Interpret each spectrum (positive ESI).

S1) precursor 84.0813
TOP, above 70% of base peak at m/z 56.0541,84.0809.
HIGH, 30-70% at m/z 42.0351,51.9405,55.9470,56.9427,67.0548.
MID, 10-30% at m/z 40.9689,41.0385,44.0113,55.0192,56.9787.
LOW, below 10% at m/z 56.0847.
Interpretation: Ion formula probably C5H10N+. Some main peaks are unassigned, so the spectrum may be mixed.

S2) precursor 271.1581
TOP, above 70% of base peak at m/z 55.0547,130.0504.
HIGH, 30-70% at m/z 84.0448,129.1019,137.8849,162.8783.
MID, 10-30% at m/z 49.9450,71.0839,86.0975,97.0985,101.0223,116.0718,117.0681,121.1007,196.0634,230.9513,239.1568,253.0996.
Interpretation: Fragments with one fitting formula: 129.1019 C6H13N2O+, 121.1007 C9H13+. Formula: undetermined. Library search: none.

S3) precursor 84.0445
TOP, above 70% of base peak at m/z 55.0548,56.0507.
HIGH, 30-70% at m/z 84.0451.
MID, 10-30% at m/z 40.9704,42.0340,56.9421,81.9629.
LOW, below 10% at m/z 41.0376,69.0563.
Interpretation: Ion formula probably C4H6NO+. This spectrum alone may not be enough to confirm it.

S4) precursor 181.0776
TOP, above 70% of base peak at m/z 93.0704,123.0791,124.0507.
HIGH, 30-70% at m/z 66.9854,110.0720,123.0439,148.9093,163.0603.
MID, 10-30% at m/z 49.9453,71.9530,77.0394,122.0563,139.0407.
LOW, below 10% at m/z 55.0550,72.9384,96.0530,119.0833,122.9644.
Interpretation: Formula: undetermined. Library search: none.

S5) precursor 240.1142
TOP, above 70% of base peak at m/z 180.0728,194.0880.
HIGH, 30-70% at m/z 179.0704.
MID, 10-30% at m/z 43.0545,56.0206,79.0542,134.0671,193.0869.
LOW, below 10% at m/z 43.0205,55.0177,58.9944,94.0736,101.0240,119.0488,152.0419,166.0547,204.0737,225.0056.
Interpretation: Fragments with one fitting formula: 79.0542 C6H7+, 55.0177 C3H3O+, 43.0545 C3H7+. Formula: undetermined. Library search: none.

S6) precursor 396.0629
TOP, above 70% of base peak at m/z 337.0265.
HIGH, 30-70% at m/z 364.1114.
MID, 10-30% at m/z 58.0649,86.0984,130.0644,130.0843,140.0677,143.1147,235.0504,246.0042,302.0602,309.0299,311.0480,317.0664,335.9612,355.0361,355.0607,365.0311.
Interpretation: Fragments with one fitting formula: 58.0649 C3H8N+. Formula: undetermined. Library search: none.

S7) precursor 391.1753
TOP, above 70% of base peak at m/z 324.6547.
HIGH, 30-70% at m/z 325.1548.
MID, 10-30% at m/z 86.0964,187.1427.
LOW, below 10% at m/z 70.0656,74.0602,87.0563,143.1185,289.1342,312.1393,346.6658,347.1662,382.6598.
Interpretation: Fragments with one fitting formula: 86.0964 C5H12N+, 74.0602 C3H8NO+. Formula: undetermined. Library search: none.

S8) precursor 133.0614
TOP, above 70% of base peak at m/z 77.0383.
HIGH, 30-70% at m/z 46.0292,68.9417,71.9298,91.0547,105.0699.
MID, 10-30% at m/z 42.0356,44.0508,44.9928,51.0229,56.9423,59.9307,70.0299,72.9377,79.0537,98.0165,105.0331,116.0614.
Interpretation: Fragments with one fitting formula: 79.0537 C6H7+, 77.0383 C6H5+, 51.0229 C4H3+. Formula: undetermined. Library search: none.

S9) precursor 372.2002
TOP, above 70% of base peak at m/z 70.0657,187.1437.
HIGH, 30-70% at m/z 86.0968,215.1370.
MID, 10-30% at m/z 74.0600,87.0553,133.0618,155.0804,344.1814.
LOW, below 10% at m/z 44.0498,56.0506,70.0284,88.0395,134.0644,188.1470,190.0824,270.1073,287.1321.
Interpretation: Fragments with one fitting formula: 88.0395 C3H6NO2+, 87.0553 C3H7N2O+, 74.0600 C3H8NO+, 70.0284 C3H4NO+, 44.0498 C2H6N+. Formula: undetermined. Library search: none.

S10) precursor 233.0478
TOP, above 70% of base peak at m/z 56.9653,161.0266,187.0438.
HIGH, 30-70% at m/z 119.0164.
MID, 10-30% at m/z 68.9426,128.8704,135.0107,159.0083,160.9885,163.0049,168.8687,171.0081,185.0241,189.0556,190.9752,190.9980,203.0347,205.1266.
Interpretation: Ion formula probably C9H13O5S+.

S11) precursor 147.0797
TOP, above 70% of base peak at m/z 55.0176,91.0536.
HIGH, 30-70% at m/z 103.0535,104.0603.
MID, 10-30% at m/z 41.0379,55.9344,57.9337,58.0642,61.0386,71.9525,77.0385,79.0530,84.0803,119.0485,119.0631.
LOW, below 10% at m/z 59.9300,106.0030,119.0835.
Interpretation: Losses from the precursor: C2H4 to 119.0485. Fragments with one fitting formula: 119.0485 C8H7O+, 91.0536 C7H7+, 84.0803 C5H10N+, 77.0385 C6H5+, 55.0176 C3H3O+. Often a marker: 91.0536 (benzyl or tropylium); isomers are possible. Formula: undetermined. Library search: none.

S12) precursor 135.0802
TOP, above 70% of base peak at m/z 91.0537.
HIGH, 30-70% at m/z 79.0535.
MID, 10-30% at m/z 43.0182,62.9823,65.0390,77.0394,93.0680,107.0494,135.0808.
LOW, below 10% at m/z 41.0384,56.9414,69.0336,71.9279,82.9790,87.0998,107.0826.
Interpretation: Ion formula probably C9H11O+. This spectrum alone may not be enough to confirm it. (p = 0.84).
Peak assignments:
  135.0808 C9H11O+ (precursor)
  107.0494 C7H7O+
  91.0537 C7H7+
  79.0535 C6H7+
  77.0394 C6H5+
  69.0336 C4H5O+
  65.0390 C5H5+
  43.0182 C2H3O+
  41.0384 C3H5+
Chance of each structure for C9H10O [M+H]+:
  anol, CC=Cc1ccc(O)cc1 (0.24)
  not listed (0.76)

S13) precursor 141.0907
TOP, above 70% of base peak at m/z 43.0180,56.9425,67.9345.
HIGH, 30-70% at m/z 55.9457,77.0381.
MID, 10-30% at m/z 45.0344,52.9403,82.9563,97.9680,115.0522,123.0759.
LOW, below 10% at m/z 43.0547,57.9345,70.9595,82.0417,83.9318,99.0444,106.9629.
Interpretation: Fragments with one fitting formula: 43.0180 C2H3O+. Formula: undetermined. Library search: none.

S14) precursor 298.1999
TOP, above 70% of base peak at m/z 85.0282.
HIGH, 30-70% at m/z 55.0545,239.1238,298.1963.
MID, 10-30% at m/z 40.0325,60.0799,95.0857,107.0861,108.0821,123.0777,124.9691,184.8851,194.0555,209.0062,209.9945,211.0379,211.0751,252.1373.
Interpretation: Fragments with one fitting formula: 95.0857 C7H11+, 85.0282 C4H5O2+, 55.0545 C4H7+. Often a marker: 85.0282 (the acylcarnitine marker); isomers are possible. Formula: undetermined. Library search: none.

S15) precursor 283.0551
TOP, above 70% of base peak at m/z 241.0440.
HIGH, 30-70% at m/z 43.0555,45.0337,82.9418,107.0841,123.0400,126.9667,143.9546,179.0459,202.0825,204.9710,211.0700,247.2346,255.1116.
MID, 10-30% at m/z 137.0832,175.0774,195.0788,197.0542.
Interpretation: Losses from the precursor: C2H2O to 241.0440, C3H2O3 to 197.0542. Fragments with one fitting formula: 45.0337 C2H5O+. Formula: undetermined. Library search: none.

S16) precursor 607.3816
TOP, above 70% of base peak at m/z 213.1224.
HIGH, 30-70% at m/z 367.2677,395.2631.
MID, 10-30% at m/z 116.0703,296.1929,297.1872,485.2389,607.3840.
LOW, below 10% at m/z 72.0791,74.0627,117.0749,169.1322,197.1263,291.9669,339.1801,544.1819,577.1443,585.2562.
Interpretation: Likely formula C30H50N6O7 ([M+H]+, ion C30H51N6O7+). (p = 0.81).
Peak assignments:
  607.3840 C30H51N6O7+ (precursor)
  367.2677 C18H39O7+
  339.1801 C18H27O6+
  297.1872 C9H25N6O5+
  296.1929 C10H26N5O5+
  213.1224 C10H17N2O3+
  116.0703 C5H10NO2+
Chance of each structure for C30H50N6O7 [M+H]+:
  CC(C)C(NC(=O)C1CCCN1)C(=O)NC(C(=O)NC(C(=O)N1CCCC1C(=O)N1CCCC1C(=O)O)C(C)C)C(C)C (0.38)
  not listed (0.62)

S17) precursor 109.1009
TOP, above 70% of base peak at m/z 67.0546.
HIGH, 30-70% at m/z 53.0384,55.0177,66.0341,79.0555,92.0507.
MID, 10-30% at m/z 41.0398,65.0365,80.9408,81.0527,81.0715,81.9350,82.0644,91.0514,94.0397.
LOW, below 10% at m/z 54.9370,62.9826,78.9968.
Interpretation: Ion formula probably C8H13+.

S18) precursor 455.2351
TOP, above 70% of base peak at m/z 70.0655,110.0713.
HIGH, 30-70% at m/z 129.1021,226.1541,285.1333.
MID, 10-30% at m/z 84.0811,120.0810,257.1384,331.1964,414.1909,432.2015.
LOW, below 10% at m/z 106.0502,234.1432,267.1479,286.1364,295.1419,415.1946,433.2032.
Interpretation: Fragments with one fitting formula: 129.1021 C6H13N2O+, 120.0810 C8H10N+, 110.0713 C5H8N3+, 106.0502 C3H8NO3+, 84.0811 C5H10N+. Often a marker: 120.0810 (phenylalanine immonium), 110.0713 (histidine immonium), 84.0811 (lysine or pipecolate immonium); isomers are possible. Formula: undetermined. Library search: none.

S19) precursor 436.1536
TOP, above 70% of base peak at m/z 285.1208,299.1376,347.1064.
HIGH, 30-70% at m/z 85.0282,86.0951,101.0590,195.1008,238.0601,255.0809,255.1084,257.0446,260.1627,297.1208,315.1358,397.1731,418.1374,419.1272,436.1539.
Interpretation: Losses from the precursor: NH3 to 419.1272. Fragments with one fitting formula: 85.0282 C4H5O2+. Formula: undetermined. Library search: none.

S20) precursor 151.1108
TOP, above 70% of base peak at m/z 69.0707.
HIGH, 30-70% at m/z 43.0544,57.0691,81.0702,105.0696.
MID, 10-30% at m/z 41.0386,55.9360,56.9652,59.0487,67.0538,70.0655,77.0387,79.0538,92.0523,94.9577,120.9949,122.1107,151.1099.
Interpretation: Losses from the precursor: C2H6O to 105.0696. Fragments with one fitting formula: 105.0696 C8H9+, 81.0702 C6H9+, 79.0538 C6H7+, 77.0387 C6H5+, 67.0538 C5H7+, 59.0487 C3H7O+, 43.0544 C3H7+, 41.0386 C3H5+. Formula: undetermined. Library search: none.

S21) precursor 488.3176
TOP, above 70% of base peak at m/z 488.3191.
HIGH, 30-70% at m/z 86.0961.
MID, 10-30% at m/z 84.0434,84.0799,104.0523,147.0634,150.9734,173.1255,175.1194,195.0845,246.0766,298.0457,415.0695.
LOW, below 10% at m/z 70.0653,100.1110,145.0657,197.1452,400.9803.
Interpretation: Fragments with one fitting formula: 86.0961 C5H12N+, 70.0653 C4H8N+. Often a marker: 86.0961 (leucine or isoleucine immonium), 70.0653 (proline immonium); isomers are possible. Formula: undetermined. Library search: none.

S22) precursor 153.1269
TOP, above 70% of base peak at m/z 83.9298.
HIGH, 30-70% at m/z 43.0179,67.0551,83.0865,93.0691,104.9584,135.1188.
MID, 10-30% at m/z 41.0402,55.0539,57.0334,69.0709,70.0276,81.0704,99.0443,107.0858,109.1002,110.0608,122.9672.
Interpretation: Ion formula probably C10H17O+.

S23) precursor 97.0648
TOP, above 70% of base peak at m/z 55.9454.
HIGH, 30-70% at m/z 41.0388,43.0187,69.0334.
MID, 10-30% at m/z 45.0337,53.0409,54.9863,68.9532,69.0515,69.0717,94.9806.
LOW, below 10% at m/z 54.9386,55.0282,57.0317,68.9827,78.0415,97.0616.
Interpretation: Ion formula probably C6H9O+. This spectrum alone may not be enough to confirm it. Some main peaks are unassigned, so the spectrum may be mixed.

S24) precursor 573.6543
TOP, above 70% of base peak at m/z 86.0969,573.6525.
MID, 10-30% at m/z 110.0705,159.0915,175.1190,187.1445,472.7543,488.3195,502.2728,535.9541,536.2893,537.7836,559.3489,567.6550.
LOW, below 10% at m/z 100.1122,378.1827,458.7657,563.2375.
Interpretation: Fragments with one fitting formula: 159.0915 C10H11N2+, 100.1122 C6H14N+. Often a marker: 159.0915 (tryptophan immonium); isomers are possible. Formula: undetermined. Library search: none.

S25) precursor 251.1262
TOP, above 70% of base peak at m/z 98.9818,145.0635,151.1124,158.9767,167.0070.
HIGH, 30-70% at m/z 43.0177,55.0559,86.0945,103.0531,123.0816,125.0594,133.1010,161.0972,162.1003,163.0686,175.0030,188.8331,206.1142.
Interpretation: Fragments with one fitting formula: 133.1010 C10H13+, 125.0594 C7H9O2+, 43.0177 C2H3O+. Formula: undetermined. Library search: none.

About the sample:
Organism: Homo sapiens
MS platform: 6545 Q-TOF LC/MS
Project: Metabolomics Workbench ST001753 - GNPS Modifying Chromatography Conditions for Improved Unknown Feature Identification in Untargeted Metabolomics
